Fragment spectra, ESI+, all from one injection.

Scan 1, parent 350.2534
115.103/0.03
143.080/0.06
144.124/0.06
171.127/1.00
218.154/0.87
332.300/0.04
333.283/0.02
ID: Candidate ion formulas, none certain: C17H36NO6+ 0.33. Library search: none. It comes off at 438 s.

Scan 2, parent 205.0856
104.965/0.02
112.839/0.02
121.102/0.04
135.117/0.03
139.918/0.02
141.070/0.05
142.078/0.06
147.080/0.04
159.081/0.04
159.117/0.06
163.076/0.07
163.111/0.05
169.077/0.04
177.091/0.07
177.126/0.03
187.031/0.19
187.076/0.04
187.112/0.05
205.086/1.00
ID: Neutral losses: CO to 177.091, C2H2O to 163.076, CH2O2 to 159.081, CH2O2 + H2O to 141.070. Fragments: 177.091 C11H13O2+, 163.076 C10H11O2+, 159.081 C11H11O+, 147.080 C10H11O+, 141.070 C11H9+, 121.102 C9H13+. Ion formula probably C12H13O3+. It comes off at 452 s.

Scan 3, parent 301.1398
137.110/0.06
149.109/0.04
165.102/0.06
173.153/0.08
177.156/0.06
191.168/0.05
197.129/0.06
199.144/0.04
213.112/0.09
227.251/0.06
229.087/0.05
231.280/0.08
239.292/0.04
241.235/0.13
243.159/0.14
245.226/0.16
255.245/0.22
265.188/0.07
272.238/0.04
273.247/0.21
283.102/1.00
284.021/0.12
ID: Ion formula probably C16H22NaO4+. Another ion of the same compound would help confirm this. It comes off at 436 s.

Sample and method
Organism: Homo sapiens
Acquired on: LTQ Velos ETD
Material: cerebrospinal fluid
Clinical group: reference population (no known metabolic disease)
Method: lipidomics LC-MS/MS positive mode
Data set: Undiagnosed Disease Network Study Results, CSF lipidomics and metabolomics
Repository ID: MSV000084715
